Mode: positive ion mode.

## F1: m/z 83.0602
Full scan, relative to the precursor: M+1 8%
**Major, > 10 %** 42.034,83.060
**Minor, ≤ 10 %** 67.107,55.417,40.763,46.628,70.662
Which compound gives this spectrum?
Composition C4H7N2+; not identified further. A better scan would help confirm this. Confidence 0.98. Eluted at 2.5 min. Energy setting: 50.
Annotated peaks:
- 42.034 C2H4N+ loss of C2H3N
- 83.060 C4H7N2+ precursor

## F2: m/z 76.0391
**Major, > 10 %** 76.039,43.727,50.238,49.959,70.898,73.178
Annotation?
Best ion formula, uncertain: C2H6NO2+. May be an in-source fragment. Some main peaks are unassigned, so the spectrum may be mixed. Eluted at 2.5 min. Energy setting: 50.

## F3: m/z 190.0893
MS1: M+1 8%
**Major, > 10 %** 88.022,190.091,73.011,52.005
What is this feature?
C8H16NO2S+; most likely C8H15NO2S as [M+H]+. No structure assigned. Confidence 0.72. Eluted at 2.5 min. Energy setting: 50.
Chance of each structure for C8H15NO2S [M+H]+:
- 3-(1,3-thiazolidin-2-yl)oxan-4-ol, OC1CCOCC1C1NCCS1, p=0.10
- none of these, p=0.90
Annotated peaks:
- 73.011 C3H5S+
- 88.022 C3H6NS+
- 190.091 C8H16NO2S+ precursor

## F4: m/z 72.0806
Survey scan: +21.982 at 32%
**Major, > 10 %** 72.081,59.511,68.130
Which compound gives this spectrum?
Composition C4H10N+; not identified further. A better scan would help confirm this. Eluted at 2.6 min. Energy setting: 50.

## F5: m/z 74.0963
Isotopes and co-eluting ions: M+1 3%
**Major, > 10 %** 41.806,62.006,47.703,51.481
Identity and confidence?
Composition C4H12N+; not identified further. A better scan would help confirm this. Some main peaks are unassigned, so the spectrum may be mixed. Eluted at 2.6 min. Energy setting: 50.

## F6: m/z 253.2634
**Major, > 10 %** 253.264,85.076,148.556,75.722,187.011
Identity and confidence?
Composition C16H33N2+; not identified further. A better scan would help confirm this. Eluted at 2.6 min. Energy setting: 50.

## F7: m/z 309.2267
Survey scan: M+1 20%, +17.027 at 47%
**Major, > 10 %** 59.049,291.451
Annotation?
Composition C15H33O6+; not identified further. A better scan would help confirm this. Confidence 0.96. Eluted at 2.6 min. Energy setting: 50.
Chance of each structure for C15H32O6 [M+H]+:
- PPG (5), CC(O)COC(C)COC(C)COC(C)COC(C)CO, p=0.38
- 1,2,3-Tris((1-ethoxy)ethoxy)propane, CCOC(C)OCC(COC(C)OCC)OC(C)OCC, p=0.06
- CC(O)COC(C)COCC(C)OCC(C)OCC(C)O, p=0.05
- none of these, p=0.51
Annotated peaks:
- 59.049 C3H7O+

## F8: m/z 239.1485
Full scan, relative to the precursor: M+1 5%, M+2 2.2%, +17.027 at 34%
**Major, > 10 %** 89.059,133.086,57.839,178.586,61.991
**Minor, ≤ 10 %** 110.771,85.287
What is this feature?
[M+H]+ of C10H22O6; best candidate, uncertain: pentaethylene glycol, OCCOCCOCCOCCOCCO. Confidence 0.65. Eluted at 2.6 min. Energy setting: 50.
Chance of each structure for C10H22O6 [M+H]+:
- pentaethylene glycol, OCCOCCOCCOCCOCCO, p=0.65
- none of these, p=0.35
Annotated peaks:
- 89.059 C4H9O2+
- 133.086 C6H13O3+

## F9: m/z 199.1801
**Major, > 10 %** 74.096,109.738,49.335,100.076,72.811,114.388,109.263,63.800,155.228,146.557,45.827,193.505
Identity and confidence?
C11H23N2O+; most likely C11H22N2O as [M+H]+. No structure assigned. Some main peaks are unassigned, so the spectrum may be mixed. Eluted at 2.6 min. Energy setting: 50.

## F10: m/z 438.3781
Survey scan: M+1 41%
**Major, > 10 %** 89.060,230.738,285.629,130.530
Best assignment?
Best ion formula, uncertain: C23H52NO6+. A better scan would help confirm this. Some main peaks are unassigned, so the spectrum may be mixed. Eluted at 2.6 min. Energy setting: 50.

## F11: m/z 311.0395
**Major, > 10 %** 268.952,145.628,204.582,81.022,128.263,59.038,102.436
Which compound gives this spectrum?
Best ion formula, uncertain: C10H8KN8O2+. This ion alone may not settle the call. Some main peaks are unassigned, so the spectrum may be mixed. Eluted at 2.6 min. Energy setting: 50.

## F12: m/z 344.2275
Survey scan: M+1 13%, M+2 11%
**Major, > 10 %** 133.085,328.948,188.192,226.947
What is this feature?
Best ion formula, uncertain: C14H34NO8+. A better scan would help confirm this. Some main peaks are unassigned, so the spectrum may be mixed. Eluted at 2.6 min. Energy setting: 50.

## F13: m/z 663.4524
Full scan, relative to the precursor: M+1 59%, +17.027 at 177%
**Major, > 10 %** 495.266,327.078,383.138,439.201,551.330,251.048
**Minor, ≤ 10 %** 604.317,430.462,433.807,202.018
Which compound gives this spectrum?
[M+H]+ of C42H63O4P; probably Tris(2,4-di-tert-butylphenyl)phosphate, CC(C)(C)c1ccc(OP(=O)(Oc2ccc(C(C)(C)C)cc2C(C)(C)C)Oc2ccc(C(C)(C)C)cc2C(C)(C)C)c(C(C)(C)C)c1 or a near isomer. Class: Organic phosphoric acids and derivatives. Confidence 0.77. Eluted at 2.6 min. Energy setting: 50.
Chance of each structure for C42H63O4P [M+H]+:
- Tris(2,4-di-tert-butylphenyl)phosphate, CC(C)(C)c1ccc(OP(=O)(Oc2ccc(C(C)(C)C)cc2C(C)(C)C)Oc2ccc(C(C)(C)C)cc2C(C)(C)C)c(C(C)(C)C)c1, p=0.30
- tris(3,5-ditert-butylphenyl) phosphate, CC(C)(C)c1cc(OP(=O)(Oc2cc(C(C)(C)C)cc(C(C)(C)C)c2)Oc2cc(C(C)(C)C)cc(C(C)(C)C)c2)cc(C(C)(C)C)c1, p=0.05
- tris[2-(2,4,4-trimethylpentan-2-yl)phenyl] phosphate, CC(C)(C)CC(C)(C)c1ccccc1OP(=O)(Oc1ccccc1C(C)(C)CC(C)(C)C)Oc1ccccc1C(C)(C)CC(C)(C)C, p=0.05
- none of these, p=0.60
Annotated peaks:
- 327.078 C18H16O4P+
- 495.266 C30H40O4P+

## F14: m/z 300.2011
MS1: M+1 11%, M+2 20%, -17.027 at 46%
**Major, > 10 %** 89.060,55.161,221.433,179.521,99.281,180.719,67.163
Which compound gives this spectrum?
Composition C12H30NO7+; not identified further. This ion alone may not settle the call. Some main peaks are unassigned, so the spectrum may be mixed. Eluted at 2.6 min. Energy setting: 50.

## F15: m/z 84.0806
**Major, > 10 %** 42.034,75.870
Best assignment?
Composition C5H10N+; not identified further. A better scan would help confirm this. Confidence 0.98. Eluted at 2.6 min. Energy setting: 50.
Annotated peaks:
- 42.034 C2H4N+ loss of C3H6

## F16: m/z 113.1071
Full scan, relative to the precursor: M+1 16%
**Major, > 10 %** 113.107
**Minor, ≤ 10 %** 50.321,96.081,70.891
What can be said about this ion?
Composition C6H13N2+; not identified further. A better scan would help confirm this. Eluted at 2.6 min. Energy setting: 50.

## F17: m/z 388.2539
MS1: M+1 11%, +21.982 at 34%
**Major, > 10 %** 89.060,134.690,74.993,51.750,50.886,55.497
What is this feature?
Best ion formula, uncertain: C16H38NO9+. A better scan would help confirm this. Some main peaks are unassigned, so the spectrum may be mixed. Eluted at 2.6 min. Energy setting: 50.

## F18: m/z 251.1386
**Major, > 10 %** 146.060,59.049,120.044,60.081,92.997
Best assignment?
Best ion formula, uncertain: C13H19N2O3+. Confidence 0.58. Eluted at 2.6 min. Energy setting: 50.
Annotated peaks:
- 59.049 C3H7O+
- 60.081 C3H10N+
- 120.044 C7H6NO+
- 146.060 C9H8NO+

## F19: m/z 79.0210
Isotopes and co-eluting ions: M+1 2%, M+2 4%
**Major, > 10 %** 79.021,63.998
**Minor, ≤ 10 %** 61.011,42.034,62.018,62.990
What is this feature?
[M+H]+ of C2H6OS, probably Dimethyl sulfoxide, C[S+](C)[O-]. Confidence 0.89. Eluted at 2.6 min. Energy setting: 50.
Chance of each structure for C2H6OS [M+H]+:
- Dimethyl sulfoxide, C[S+](C)[O-], p=0.89
- none of these, p=0.11
Annotated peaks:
- 61.011 C2H5S+ loss of H2O
- 62.990 CH3OS+ loss of CH4
- 79.021 C2H7OS+ precursor

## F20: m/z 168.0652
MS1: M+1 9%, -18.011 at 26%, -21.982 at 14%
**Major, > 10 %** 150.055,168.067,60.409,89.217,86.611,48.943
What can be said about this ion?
C8H10NO3+; most likely C8H9NO3 as [M+H]+. No structure assigned. A better scan would help confirm this. Confidence 0.84. Eluted at 2.6 min. Energy setting: 50.
Chance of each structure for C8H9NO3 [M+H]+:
- Pyridoxal, Cc1ncc(CO)c(C=O)c1O, p=0.26
- none of these, p=0.74
Annotated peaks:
- 150.055 C8H8NO2+ loss of H2O
- 168.067 C8H10NO3+ precursor

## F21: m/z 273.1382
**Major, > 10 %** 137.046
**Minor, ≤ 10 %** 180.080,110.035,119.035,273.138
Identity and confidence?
Composition C19H17N2+; not identified further. A better scan would help confirm this. Some main peaks are unassigned, so the spectrum may be mixed. The spectrum may be mixed. Eluted at 2.6 min. Energy setting: 50.

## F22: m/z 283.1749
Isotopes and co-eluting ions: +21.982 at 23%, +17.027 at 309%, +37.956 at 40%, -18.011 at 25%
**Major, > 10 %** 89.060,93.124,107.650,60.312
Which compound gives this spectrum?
Composition C12H27O7+; not identified further. A better scan would help confirm this. Some main peaks are unassigned, so the spectrum may be mixed. Eluted at 2.6 min. Energy setting: 50.

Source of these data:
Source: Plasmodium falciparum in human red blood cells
Instrument: Thermo Orbitrap Exploris 240
Sample metadata: material: red blood cells; strain: PfD7-GFP; time: 12 h; dose: 41 µM; health: infected; chromatography: HILIC; Atlantis Premier BEH Z-HILIC (100 x 2.1mm, 1.7um)
Study: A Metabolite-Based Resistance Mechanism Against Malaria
